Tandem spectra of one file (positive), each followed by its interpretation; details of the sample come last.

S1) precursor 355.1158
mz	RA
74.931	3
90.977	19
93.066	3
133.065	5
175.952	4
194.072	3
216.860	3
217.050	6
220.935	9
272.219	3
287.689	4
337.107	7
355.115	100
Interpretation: Best ion formula, uncertain: C18H20NaO6+. This ion alone may not settle the call. Retention 189 s.

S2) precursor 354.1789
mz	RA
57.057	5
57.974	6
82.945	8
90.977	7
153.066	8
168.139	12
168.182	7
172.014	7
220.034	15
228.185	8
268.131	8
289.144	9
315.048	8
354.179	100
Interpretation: The ion is C18H25N3NaO3+. This ion alone may not settle the call. Retention 185 s.

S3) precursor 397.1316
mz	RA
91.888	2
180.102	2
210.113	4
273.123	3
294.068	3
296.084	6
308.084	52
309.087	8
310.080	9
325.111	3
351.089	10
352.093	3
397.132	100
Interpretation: Losses from the precursor: C2H6O to 351.089. Candidate ion formulas, none certain: C22H22ClN2O3+ (score 0.12, explains 56%). Retention 188 s.

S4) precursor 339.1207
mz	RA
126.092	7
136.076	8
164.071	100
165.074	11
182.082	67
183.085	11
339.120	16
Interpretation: The ion is C18H20NaO5+. This ion alone may not settle the call. Some main peaks are unassigned, so the spectrum may be mixed. Retention 183 s.

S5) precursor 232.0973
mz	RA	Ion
91.054	24	C7H7+
158.097	16	C11H12N+ (loss of C2H2O3)
164.921	5
186.092	100	C12H12NO+ (loss of CH2O2)
187.095	9
208.955	10
232.098	5	precursor
Interpretation: C13H14NO3+; most likely C13H13NO3 as [M+H]+. No structure assigned. Retention 184 s.

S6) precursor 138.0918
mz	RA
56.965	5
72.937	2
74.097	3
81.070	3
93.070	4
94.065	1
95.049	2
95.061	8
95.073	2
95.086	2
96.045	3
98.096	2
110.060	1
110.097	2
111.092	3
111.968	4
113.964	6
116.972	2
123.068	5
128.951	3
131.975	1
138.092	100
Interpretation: Best ion formula, uncertain: C8H12NO+. Possibly formed in the source. Retention 187 s.

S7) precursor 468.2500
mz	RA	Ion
156.077	4	C6H10N3O2+
285.160	4	C17H21N2O2+
343.166	14	C19H23N2O4+
344.173	100	C19H24N2O4+•
345.177	22
468.250	24	precursor
Interpretation: Best ion formula, uncertain: C26H34N3O5+. A better scan would help confirm this. Retention 190 s.

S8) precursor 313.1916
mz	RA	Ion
55.055	21	C4H7+
81.070	4	C6H9+
83.049	5	C5H7O+
83.086	27	C6H11+
93.070	4	C7H9+
101.060	15	C5H9O2+
105.070	5	C8H9+
126.092	100	C7H12NO+
127.095	6
133.065	6	C9H9O+
166.071	4
177.055	7
196.134	4	C11H18NO2+
213.139	39	C14H17N2+
214.143	6
236.128	15
248.901	9
250.144	7
277.143	4
278.139	10
296.150	13
313.191	70	precursor
Interpretation: Best ion formula, uncertain: C19H25N2O2+. Retention 184 s.

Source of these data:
Species: Homo sapiens
Acquired on: Q Exactive
Preparation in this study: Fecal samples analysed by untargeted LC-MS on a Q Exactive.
Clinical group: inflammatory bowel disease
Material: feces
Project: IBD Stool Samples Metabolomics
Accession: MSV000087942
